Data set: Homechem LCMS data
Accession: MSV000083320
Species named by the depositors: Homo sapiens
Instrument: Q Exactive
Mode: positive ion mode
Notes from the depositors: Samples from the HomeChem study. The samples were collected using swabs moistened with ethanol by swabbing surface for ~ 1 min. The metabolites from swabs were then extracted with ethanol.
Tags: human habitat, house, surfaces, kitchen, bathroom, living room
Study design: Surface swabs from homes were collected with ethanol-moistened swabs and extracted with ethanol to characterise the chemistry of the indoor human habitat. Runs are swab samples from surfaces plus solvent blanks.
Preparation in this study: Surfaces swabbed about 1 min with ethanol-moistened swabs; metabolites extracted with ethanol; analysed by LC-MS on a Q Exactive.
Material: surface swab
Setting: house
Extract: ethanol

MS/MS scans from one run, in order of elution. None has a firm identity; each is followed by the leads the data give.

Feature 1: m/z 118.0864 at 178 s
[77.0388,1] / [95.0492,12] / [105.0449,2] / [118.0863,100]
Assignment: Tentative composition C5H12NO2+.

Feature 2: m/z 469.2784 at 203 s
[96.0808,11] C6H10N+ / [113.1075,3] C6H13N2+ / [139.0866,2] C7H11N2O+ / [267.1580,1] / [313.1868,2] C14H25N4O4+ / [337.1976,1] C15H25N6O3+ / [355.2104,1] / [433.2578,3] / [451.2675,11] C21H35N6O5+ loss of H2O / [469.2776,100] C21H37N6O6+ precursor
Assignment: [M+H]+ of C21H36N6O6; a weak lead is O=C(O)CCCCCNc1nc(NCCCCCC(=O)O)nc(NCCCCCC(=O)O)n1 or something close to it. Likely class: Fatty Acyls. Confidence 0.52.
Possible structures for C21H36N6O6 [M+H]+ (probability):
- O=C(O)CCCCCNc1nc(NCCCCCC(=O)O)nc(NCCCCCC(=O)O)n1, p=43%
- none of these, p=57%

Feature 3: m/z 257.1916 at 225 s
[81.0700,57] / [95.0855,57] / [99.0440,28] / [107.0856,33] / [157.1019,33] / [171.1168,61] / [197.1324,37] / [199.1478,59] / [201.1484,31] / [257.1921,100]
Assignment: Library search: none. No formula scored well. Small ions: 171.1168 C13H15+, 107.0856 C8H11+, 95.0855 C7H11+, 81.0700 C6H9+.

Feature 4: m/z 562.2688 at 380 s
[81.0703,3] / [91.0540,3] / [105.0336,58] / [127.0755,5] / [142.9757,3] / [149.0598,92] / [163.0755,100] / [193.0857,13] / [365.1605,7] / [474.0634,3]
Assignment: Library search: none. Tentative formulas, best first: C26H44NO10S+ (score 0.25, explains 92%). Small ions: 127.0755 C7H11O2+.

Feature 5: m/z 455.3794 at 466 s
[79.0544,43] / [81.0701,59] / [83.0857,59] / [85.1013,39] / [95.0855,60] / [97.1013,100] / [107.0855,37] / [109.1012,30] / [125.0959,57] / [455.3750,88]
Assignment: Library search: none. No formula scored well. Small ions: 109.1012 C8H13+, 107.0855 C8H11+, 97.1013 C7H13+, 95.0855 C7H11+, 85.1013 C6H13+, 83.0857 C6H11+, 81.0701 C6H9+, 79.0544 C6H7+.
